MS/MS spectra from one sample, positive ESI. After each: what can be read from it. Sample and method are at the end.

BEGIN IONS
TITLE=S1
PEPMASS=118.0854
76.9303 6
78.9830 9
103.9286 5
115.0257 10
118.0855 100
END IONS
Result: Ion formula probably C5H12NO2+. A better scan would help confirm this. Retention 2.1 min.

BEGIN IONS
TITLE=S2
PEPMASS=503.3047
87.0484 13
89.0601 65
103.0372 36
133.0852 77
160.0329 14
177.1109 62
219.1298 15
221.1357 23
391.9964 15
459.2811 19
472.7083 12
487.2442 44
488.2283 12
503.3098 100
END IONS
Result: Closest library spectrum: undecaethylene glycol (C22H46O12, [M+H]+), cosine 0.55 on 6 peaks; too weak to name it. No formula scored well. Fragments with one fitting formula: 89.0601 C4H9O2+. Retention 2.8 min.

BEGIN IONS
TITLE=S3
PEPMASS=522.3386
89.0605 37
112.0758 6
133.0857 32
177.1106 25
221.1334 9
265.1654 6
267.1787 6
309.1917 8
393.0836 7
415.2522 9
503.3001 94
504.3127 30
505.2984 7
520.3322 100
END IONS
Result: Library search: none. No formula scored well. Fragments with one fitting formula: 112.0758 C6H10NO+, 89.0605 C4H9O2+. Retention 2.8 min.

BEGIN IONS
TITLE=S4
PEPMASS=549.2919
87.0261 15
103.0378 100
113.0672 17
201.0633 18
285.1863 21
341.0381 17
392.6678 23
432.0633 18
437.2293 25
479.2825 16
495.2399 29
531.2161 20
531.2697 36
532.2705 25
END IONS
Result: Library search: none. No formula scored well. Fragments with one fitting formula: 103.0378 C4H7O3+. Retention 2.8 min.

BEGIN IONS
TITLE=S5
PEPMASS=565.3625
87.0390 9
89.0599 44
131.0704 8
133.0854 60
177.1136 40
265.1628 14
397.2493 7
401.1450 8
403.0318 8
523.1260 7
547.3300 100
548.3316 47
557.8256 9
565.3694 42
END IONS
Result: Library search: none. No formula scored well. Fragments with one fitting formula: 131.0704 C6H11O3+, 89.0599 C4H9O2+. Retention 2.8 min.

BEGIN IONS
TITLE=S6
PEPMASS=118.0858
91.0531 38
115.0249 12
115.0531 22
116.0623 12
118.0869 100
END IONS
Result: Composition C5H12NO2+; not identified further. A better scan would help confirm this. Retention 2.9 min.

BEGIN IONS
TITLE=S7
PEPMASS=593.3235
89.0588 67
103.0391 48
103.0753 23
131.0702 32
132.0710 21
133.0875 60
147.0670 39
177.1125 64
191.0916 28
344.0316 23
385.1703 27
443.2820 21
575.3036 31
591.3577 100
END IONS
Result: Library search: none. No formula scored well. Fragments with one fitting formula: 103.0391 C4H7O3+, 89.0588 C4H9O2+. Retention 2.9 min.

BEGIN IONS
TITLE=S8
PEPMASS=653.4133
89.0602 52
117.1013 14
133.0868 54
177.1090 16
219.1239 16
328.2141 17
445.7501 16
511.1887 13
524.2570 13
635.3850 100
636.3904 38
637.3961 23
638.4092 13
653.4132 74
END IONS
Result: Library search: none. No formula scored well. Fragments with one fitting formula: 117.1013 C5H13N2O+, 89.0602 C4H9O2+. Retention 3.0 min.

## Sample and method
Instrument: maXis
Study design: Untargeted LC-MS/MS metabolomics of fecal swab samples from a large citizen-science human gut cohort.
Sample metadata: run type: blank
Data set: AmericanGut3K dataset
MassIVE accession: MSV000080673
